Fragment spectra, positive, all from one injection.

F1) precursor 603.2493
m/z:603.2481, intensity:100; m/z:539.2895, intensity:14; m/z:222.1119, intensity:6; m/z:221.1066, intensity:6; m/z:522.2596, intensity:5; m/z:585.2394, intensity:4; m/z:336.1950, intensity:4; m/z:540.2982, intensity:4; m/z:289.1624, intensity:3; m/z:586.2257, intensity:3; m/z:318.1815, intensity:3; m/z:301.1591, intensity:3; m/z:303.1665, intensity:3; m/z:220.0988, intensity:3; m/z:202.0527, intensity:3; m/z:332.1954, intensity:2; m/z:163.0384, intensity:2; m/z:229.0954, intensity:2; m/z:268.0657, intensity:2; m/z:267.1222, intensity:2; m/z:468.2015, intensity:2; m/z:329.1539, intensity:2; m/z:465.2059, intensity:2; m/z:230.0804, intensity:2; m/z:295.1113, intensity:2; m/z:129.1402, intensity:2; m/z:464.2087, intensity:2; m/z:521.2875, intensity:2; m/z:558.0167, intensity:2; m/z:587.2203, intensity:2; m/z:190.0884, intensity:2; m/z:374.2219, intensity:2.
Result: Precursor loses NH3 to 586.2257, H2O to 585.2394. Low-mass fragments fit 129.1402 C7H17N2+. Ranked ion formulas (unconfirmed): C29H39N4O8S+ 0.44. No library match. Eluted at 4.2 min.

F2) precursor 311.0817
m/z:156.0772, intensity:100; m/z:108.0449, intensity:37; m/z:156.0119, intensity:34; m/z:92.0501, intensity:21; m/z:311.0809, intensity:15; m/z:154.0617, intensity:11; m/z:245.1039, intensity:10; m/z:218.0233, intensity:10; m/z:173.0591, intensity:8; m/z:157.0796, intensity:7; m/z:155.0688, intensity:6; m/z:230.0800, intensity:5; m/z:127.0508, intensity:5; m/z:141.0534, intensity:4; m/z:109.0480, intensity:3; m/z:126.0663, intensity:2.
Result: [M+H]+ of C12H14N4O4S, probably Sulfadimethoxine, COc1cc(NS(=O)(=O)c2ccc(N)cc2)nc(OC)n1. Class: Benzene and substituted derivatives. Confidence 0.79. Eluted at 4.4 min.
Annotated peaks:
  92.0501: C6H6N+
  108.0449: C6H6NO+
  127.0508: C5H7N2O2+ loss of C7H8N2O2S
  154.0617: C6H8N3O2+ loss of C6H7NO2S
  156.0119: C6H6NO2S+ loss of C6H9N3O2
  156.0772: C6H10N3O2+ loss of C6H5NO2S
  218.0233: C6H8N3O4S+ loss of C6H7N
  245.1039: C12H13N4O2+ loss of H2O2S
  311.0809: C12H15N4O4S+ (precursor)
Structure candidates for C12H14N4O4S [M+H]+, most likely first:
  Sulfadimethoxine, COc1cc(NS(=O)(=O)c2ccc(N)cc2)nc(OC)n1: 0.79
  sulphamoprine, COc1cc(OC)nc(NS(=O)(=O)c2ccc(N)cc2)n1: 0.09
  Sulfadoxine, COc1ncnc(NS(=O)(=O)c2ccc(N)cc2)c1OC: 0.05
  not listed: 0.07

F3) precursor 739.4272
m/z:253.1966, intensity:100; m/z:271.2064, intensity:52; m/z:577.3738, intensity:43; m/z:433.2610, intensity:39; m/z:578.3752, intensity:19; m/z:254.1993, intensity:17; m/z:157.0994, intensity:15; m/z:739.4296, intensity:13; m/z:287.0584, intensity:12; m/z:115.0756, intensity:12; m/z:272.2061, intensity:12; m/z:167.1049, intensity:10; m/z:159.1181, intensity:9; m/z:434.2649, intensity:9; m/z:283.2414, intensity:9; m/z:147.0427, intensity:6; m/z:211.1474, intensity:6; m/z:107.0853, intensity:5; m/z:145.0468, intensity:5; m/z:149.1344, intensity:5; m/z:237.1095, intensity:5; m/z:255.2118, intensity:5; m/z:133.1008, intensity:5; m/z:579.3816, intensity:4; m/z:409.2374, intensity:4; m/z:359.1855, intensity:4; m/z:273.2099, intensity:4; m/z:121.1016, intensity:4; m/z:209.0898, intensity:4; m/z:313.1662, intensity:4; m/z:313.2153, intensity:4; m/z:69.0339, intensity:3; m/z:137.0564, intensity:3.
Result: Tentatively CC(CCC1(O)OC2CC3C4CC=C5CC(OC6OC(CO)C(O)C(O)C6O)CCC5(C)C4CCC3(C)C2C1C)COC1OC(CO)C(O)C(O)C1O or a related isomer (C39H64O14, [M+H-H2O]+). Class: Steroids and steroid derivatives. Confidence 0.51. Eluted at 4.7 min.
Annotated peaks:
  107.0853: C8H11+
  115.0756: C6H11O2+
  133.1008: C10H13+
  159.1181: C12H15+
  253.1966: C19H25+
  255.2118: C19H27+
  271.2064: C19H27O+
  283.2414: C21H31+
  359.1855: C21H27O5+
  433.2610: C25H37O6+
  577.3738: C33H53O8+ loss of C6H10O5
  739.4296: C39H63O13+ (precursor)
Structure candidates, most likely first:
  CC(CCC1(O)OC2CC3C4CC=C5CC(OC6OC(CO)C(O)C(O)C6O)CCC5(C)C4CCC3(C)C2C1C)COC1OC(CO)C(O)C(O)C1O as [M+H-H2O]+: 0.12
  Funkioside C, CC1CCC2(OC1)OC1CC3C4CC=C5CC(OC6OC(CO)C(OC7OC(CO)C(O)C(O)C7O)C(O)C6O)CCC5(C)C4CCC3(C)C1C2C as [M+H]+: 0.12
  Melongoside F, CC1CCC2(OC1)OC1CC3C4CC=C5CC(OC6OC(CO)C(O)C(O)C6OC6OC(CO)C(O)C(O)C6O)CCC5(C)C4CCC3(C)C1C2C as [M+H]+: 0.07
  CC1CCC2(OC1)OC1CC3C4CC=C5CC(OC6OC(CO)C(O)C(OC7OC(CO)C(O)C(O)C7O)C6O)CCC5(C)C4CCC3(C)C1C2C as [M+H]+: 0.04
  not listed: 0.65

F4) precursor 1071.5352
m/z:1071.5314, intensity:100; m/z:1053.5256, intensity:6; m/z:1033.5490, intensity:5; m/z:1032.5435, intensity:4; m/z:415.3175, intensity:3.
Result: Likely Protodioscin, CC(CCC1(O)OC2CC3C4CC=C5CC(OC6OC(CO)C(OC7OC(C)C(O)C(O)C7O)C(O)C6OC6OC(C)C(O)C(O)C6O)CCC5(C)C4CCC3(C)C2C1C)COC1OC(CO)C(O)C(O)C1O or a close isomer (C51H84O22, [M+Na]+). Class: Steroids and steroid derivatives. Confidence 0.83. Eluted at 4.7 min.
Annotated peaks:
  415.3175: C25H44NaO3+
  1053.5256: C51H82NaO21+ loss of H2O
  1071.5314: C51H84NaO22+ (precursor)
Structure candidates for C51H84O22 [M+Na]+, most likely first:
  Protodioscin, CC(CCC1(O)OC2CC3C4CC=C5CC(OC6OC(CO)C(OC7OC(C)C(O)C(O)C7O)C(O)C6OC6OC(C)C(O)C(O)C6O)CCC5(C)C4CCC3(C)C2C1C)COC1OC(CO)C(O)C(O)C1O: 0.44
  CC(CCC1(O)OC2CC3C4CC=C5CC(OC6OC(CO)C(O)C(OC7OC(C)C(O)C(O)C7O)C6OC6OC(C)C(O)C(O)C6O)CCC5(C)C4CCC3(C)C2C1C)COC1OC(CO)C(O)C(O)C1O: 0.08
  not listed: 0.48

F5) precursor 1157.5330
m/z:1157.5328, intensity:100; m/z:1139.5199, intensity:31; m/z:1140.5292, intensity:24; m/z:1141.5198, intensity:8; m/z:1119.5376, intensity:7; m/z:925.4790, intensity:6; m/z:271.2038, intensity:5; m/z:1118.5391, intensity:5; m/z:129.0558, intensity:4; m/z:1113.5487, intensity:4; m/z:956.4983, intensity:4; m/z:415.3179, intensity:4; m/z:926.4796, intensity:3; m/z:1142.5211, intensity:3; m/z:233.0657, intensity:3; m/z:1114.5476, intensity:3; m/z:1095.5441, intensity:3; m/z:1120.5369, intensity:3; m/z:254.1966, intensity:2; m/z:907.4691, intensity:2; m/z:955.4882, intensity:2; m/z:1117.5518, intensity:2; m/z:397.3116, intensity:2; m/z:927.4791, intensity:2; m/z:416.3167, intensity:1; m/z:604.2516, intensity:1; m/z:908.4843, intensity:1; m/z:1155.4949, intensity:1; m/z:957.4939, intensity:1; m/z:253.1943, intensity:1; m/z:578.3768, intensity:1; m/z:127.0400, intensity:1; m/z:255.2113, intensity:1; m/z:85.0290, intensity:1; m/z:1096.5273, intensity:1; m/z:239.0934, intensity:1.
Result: Best ion formula, uncertain: C54H86NaO25+. Another ion of the same compound would help confirm this. Eluted at 4.8 min.

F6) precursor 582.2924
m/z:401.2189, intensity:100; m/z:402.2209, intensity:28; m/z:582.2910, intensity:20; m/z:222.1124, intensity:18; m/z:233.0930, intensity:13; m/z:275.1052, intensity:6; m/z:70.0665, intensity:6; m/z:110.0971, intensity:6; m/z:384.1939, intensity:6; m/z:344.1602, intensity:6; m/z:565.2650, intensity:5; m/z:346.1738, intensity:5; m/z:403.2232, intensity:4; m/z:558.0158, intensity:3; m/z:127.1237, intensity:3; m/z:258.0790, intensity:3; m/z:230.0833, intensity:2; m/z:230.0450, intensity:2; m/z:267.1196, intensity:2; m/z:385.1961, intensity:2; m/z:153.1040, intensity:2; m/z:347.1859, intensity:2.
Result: Low-mass fragments fit 110.0971 C7H12N+, 70.0665 C4H8N+. Formula: undetermined. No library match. Eluted at 4.8 min.

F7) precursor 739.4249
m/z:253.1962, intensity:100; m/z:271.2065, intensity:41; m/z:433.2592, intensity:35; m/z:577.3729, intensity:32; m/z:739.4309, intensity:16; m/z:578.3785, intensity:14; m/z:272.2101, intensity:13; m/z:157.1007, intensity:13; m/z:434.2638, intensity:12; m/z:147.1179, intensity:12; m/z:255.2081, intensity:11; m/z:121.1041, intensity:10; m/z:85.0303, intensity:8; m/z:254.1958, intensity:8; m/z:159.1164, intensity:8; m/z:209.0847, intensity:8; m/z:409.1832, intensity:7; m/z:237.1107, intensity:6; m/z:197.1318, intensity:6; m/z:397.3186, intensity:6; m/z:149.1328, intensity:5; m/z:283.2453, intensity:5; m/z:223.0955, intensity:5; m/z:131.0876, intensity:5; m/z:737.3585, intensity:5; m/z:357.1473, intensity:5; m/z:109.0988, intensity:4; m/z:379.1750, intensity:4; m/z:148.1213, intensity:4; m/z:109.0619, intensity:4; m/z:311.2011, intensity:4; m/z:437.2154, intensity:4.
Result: Precursor loses C6H10O5 to 577.3729. Low-mass fragments fit 149.1328 C11H17+, 147.1179 C11H15+. Formula: undetermined. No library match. Eluted at 4.8 min.

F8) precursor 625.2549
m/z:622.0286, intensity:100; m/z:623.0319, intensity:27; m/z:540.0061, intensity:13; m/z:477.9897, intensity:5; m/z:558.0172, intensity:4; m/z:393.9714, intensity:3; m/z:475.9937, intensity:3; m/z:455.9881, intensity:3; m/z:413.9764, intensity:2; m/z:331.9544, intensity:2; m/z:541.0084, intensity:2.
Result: Best ion formula, uncertain: C36H37N2O8+. Much of the strong signal is not assigned to this ion. Eluted at 5.4 min.

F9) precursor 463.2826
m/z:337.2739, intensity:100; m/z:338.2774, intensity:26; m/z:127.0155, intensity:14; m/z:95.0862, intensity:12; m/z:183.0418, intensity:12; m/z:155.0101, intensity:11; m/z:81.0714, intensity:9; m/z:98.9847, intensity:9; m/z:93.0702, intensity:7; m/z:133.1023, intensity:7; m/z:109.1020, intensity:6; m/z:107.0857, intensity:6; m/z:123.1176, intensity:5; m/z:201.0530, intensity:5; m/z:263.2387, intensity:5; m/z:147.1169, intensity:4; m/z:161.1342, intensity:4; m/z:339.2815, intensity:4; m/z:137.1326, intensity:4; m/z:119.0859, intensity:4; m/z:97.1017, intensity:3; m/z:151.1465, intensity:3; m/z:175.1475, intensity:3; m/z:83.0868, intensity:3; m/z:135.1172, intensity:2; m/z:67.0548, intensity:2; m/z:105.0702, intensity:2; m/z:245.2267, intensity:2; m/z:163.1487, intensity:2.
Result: Tentatively CCCCCC=CCC=CCCCCCCCC(=O)OCC(O)COP(=O)(O)OCC or a related isomer (C23H43O7P, [M+H]+). Class: Glycerophospholipids. Confidence 0.52. Eluted at 7.5 min.
Annotated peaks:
  93.0702: C7H9+
  95.0862: C7H11+
  98.9847: H4O4P+
  107.0857: C8H11+
  109.1020: C8H13+
  123.1176: C9H15+
  127.0155: C2H8O4P+
  133.1023: C10H13+
  147.1169: C11H15+
  155.0101: C3H8O5P+
  161.1342: C12H17+
  183.0418: C5H12O5P+
  201.0530: C5H14O6P+
  263.2387: C18H31O+
  337.2739: C21H37O3+ loss of C2H7O4P
Structure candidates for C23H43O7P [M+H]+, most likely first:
  CCCCCC=CCC=CCCCCCCCC(=O)OCC(O)COP(=O)(O)OCC: 0.41
  CCCCCC=CCC=CCCCCCCCC(=O)OC(CO)COP(=O)(O)OCC (in silico): 0.05
  not listed: 0.54

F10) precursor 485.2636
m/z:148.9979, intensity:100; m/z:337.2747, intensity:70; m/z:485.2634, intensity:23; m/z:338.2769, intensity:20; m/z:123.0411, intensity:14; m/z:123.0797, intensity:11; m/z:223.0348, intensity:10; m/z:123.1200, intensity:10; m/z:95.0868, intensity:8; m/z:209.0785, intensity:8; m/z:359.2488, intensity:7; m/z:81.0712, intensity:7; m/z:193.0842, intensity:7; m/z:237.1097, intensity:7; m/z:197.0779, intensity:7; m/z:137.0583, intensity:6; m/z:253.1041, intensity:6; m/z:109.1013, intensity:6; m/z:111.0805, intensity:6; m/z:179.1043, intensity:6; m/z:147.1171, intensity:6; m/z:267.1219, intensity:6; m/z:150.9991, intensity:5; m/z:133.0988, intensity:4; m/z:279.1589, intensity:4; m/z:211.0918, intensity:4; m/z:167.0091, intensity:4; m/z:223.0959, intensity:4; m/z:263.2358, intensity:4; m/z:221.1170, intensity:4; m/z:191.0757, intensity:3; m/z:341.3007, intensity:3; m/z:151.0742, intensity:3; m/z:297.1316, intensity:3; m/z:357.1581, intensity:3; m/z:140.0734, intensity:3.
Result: Tentatively CCCCCC=CCC=CCCCCCCCC(=O)OCC(O)COP(=O)(O)OCC or a related isomer (C23H43O7P, [M+Na]+). Class: Glycerophospholipids. Confidence 0.52. Eluted at 7.5 min.
Annotated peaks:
  81.0712: C6H9+
  95.0868: C7H11+
  109.1013: C8H13+
  111.0805: C7H11O+
  147.1171: C11H15+
  148.9979: C2H7NaO4P+
  167.0091: C2H9NaO5P+
  179.1043: C9H16NaO2+
  193.0842: C9H14NaO3+
  223.0348: C5H13NaO6P+
  485.2634: C23H43NaO7P+ (precursor)
Structure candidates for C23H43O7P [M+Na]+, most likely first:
  CCCCCC=CCC=CCCCCCCCC(=O)OCC(O)COP(=O)(O)OCC: 0.35
  CCCCCC=CCC=CCCCCCCCC(=O)OCC(O)COP(=O)(OC)OC (in silico): 0.07
  not listed: 0.58

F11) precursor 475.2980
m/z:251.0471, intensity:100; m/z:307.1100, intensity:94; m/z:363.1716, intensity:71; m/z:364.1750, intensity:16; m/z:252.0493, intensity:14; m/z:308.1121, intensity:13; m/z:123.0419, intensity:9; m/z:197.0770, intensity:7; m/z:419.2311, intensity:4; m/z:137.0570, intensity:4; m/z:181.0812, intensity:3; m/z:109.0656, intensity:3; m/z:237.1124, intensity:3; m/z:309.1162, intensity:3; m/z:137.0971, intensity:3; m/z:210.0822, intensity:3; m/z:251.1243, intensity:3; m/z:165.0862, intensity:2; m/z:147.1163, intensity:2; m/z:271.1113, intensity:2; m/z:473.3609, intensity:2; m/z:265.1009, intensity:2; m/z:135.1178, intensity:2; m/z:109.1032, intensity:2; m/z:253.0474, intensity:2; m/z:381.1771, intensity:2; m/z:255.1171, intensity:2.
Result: Likely formula C28H43O4P ([M+H]+, ion C28H44O4P+). Class: Organic phosphoric acids and derivatives. Confidence 0.88. Eluted at 8.3 min.
Annotated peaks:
  251.0471: C12H12O4P+
  307.1100: C16H20O4P+ loss of C12H24
  363.1716: C20H28O4P+ loss of C8H16
Structure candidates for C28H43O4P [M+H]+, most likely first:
  bis(2,4-ditert-butylphenyl) hydrogen phosphate, CC(C)(C)c1ccc(OP(=O)(O)Oc2ccc(C(C)(C)C)cc2C(C)(C)C)c(C(C)(C)C)c1: 0.30
  bis(2,6-ditert-butylphenyl) hydrogen phosphate, CC(C)(C)c1cccc(C(C)(C)C)c1OP(=O)(O)Oc1c(C(C)(C)C)cccc1C(C)(C)C: 0.07
  CC(C)(C)CC(C)(C)c1ccc(OP(=O)(O)Oc2ccc(C(C)(C)CC(C)(C)C)cc2)cc1: 0.04
  bis(3,5-ditert-butylphenyl) hydrogen phosphate, CC(C)(C)c1cc(OP(=O)(O)Oc2cc(C(C)(C)C)cc(C(C)(C)C)c2)cc(C(C)(C)C)c1: 0.03
  not listed: 0.56

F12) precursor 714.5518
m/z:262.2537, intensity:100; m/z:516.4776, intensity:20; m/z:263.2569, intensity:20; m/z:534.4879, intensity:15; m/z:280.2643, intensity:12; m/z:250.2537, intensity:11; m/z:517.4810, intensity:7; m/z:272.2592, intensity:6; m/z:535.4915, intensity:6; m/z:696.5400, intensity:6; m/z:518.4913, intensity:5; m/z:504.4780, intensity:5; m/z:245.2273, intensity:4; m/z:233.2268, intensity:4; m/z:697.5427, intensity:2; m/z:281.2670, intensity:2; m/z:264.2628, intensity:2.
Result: A weak lead: HexCer 34:2;O3, C40H75NO9, [M+H]+. Confidence 0.53. Eluted at 9.8 min.
Annotated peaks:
  250.2537: C17H32N+
  262.2537: C18H32N+
  272.2592: C16H34NO2+
  280.2643: C18H34NO+
  504.4780: C33H62NO2+
  516.4776: C34H62NO2+ loss of C6H14O7
  534.4879: C34H64NO3+ loss of C6H12O6
  696.5400: C40H74NO8+ loss of H2O

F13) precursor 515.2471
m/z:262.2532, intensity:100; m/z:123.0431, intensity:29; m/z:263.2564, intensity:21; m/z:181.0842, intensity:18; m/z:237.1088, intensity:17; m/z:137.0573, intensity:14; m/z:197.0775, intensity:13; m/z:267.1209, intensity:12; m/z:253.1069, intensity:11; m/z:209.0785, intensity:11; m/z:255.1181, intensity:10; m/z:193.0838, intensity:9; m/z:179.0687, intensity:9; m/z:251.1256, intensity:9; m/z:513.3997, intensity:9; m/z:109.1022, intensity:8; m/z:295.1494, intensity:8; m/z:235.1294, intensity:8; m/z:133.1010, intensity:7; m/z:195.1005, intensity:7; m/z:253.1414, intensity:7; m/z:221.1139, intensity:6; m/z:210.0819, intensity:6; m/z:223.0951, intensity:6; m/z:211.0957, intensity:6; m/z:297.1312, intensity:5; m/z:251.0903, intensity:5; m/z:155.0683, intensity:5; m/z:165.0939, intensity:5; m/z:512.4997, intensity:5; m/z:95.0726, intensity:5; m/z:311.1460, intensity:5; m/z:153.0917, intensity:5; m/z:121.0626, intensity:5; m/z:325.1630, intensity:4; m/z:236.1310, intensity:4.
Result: Best ion formula, uncertain: C21H35N6O9+. The call may need more than this one scan. Confidence 0.75. Eluted at 9.8 min.
Annotated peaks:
  109.1022: C8H13+
  133.1010: C10H13+
  153.0917: C9H13O2+
  179.0687: C6H7N6O+
  181.0842: C6H9N6O+
  195.1005: C7H11N6O+
  197.0775: C5H13N2O6+
  211.0957: C7H11N6O2+
  221.1139: C8H17N2O5+
  223.0951: C8H11N6O2+
  235.1294: C9H19N2O5+
  251.0903: C9H11N6O3+
  262.2532: C18H32N+

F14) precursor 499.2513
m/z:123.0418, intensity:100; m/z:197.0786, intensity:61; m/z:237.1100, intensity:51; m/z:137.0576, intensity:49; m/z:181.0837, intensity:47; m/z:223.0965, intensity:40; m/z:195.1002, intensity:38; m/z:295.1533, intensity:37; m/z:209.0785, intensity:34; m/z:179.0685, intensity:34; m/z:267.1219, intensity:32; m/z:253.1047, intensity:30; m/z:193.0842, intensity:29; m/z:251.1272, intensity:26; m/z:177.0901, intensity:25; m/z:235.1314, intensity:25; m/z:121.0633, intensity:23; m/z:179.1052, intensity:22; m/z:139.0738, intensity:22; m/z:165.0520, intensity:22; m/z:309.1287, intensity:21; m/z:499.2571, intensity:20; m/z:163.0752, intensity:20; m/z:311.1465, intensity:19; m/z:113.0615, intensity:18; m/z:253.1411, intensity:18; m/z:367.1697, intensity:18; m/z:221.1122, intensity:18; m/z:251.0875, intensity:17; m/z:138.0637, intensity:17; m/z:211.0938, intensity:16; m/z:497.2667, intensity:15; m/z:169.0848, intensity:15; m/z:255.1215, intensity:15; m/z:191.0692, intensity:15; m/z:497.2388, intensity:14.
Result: Ranked ion formulas (unconfirmed): C23H40NaO10+ 0.13. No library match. Eluted at 10.3 min.

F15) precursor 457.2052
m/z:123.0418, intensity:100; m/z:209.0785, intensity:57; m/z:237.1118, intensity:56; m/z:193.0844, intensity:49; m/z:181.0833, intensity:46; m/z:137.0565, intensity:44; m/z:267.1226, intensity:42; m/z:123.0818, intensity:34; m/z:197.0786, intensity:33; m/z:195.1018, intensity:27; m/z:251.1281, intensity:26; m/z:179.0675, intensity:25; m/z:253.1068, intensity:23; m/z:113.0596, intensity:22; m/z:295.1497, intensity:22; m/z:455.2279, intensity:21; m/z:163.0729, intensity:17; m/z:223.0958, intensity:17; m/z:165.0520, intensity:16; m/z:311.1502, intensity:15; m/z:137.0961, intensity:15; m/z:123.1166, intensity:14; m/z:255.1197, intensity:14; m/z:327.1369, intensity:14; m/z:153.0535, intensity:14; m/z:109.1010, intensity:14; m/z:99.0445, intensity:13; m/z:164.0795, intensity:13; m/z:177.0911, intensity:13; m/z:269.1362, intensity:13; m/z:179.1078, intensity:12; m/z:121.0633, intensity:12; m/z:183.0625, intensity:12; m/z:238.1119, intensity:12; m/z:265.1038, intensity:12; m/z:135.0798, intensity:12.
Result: Likely formula C20H34O10 ([M+Na]+, ion C20H34NaO10+). A better scan would help confirm this. Confidence 0.79. Eluted at 10.3 min.
Annotated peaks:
  99.0445: C5H7O2+
  109.1010: C8H13+
  113.0596: C6H9O2+
  121.0633: C6H10NaO+
  123.0818: C8H11O+
  123.1166: C9H15+
  137.0961: C9H13O+
  153.0535: C6H10NaO3+
  163.0729: C8H12NaO2+
  165.0520: C7H10NaO3+
  177.0911: C11H13O2+
  179.0675: C8H12NaO3+
  179.1078: C11H15O2+
  181.0833: C8H14NaO3+
  183.0625: C7H12NaO4+
  193.0844: C9H14NaO3+
  195.1018: C11H15O3+
  197.0786: C8H14NaO4+
  223.0958: C10H16NaO4+
  255.1197: C11H20NaO5+
  269.1362: C12H22NaO5+ loss of C8H12O5
  311.1502: C16H23O6+ loss of C4H11NaO4

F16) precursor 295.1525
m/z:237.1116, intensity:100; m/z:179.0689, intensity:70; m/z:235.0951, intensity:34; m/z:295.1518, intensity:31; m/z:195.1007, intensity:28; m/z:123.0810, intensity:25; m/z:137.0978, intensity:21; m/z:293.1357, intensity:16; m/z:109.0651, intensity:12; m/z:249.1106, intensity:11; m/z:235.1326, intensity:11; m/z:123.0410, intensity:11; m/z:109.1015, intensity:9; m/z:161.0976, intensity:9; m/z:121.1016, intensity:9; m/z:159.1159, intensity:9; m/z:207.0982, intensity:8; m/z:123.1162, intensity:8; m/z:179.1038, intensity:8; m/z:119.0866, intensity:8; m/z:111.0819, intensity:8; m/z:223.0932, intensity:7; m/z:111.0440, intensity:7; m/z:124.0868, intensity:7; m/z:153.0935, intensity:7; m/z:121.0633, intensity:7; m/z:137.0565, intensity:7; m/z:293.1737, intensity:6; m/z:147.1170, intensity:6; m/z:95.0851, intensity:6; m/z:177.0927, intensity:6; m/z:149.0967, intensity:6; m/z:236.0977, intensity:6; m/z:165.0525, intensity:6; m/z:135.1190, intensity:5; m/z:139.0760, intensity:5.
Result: Best ion formula, uncertain: C14H24NaO5+. A better scan would help confirm this. Confidence 0.67. Eluted at 10.3 min.
Annotated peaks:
  95.0851: C7H11+
  109.0651: C7H9O+ loss of C7H15NaO4
  109.1015: C8H13+ loss of C6H11NaO5
  111.0440: C6H7O2+ loss of C8H17NaO3
  111.0819: C7H11O+ loss of C7H13NaO4
  119.0866: C9H11+ loss of C5H13NaO5
  121.0633: C6H10NaO+ loss of C8H14O4
  121.1016: C9H13+ loss of C5H11NaO5
  123.0810: C8H11O+ loss of C6H13NaO4
  139.0760: C8H11O2+ loss of C6H13NaO3
  147.1170: C11H15+ loss of C3H9NaO5
  149.0967: C10H13O+ loss of C4H11NaO4
  161.0976: C11H13O+ loss of C3H11NaO4
  165.0525: C7H10NaO3+ loss of C7H14O2
  177.0927: C11H13O2+ loss of C3H11NaO3
  179.0689: C8H12NaO3+ loss of C6H12O2
  195.1007: C9H16NaO3+ loss of C5H8O2
  235.0951: C11H16NaO4+ loss of C3H8O
  235.1326: C12H20NaO3+ loss of C2H4O2
  249.1106: C12H18NaO4+ loss of C2H6O
  295.1518: C14H24NaO5+ (precursor)
Structure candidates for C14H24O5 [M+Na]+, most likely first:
  1,2-bis[(4S)-2,2-dimethyl-1,3-dioxolan-4-yl]but-3-en-2-ol, C=CC(O)(CC1COC(C)(C)O1)C1COC(C)(C)O1: 0.10
  not listed: 0.90

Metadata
Organism listed for the study: Homo sapiens
MS platform: maXis
Method: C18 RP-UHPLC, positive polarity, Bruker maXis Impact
Extract: ethanol
Title: CIAO C18-LC-MS/MS Positive Polarity
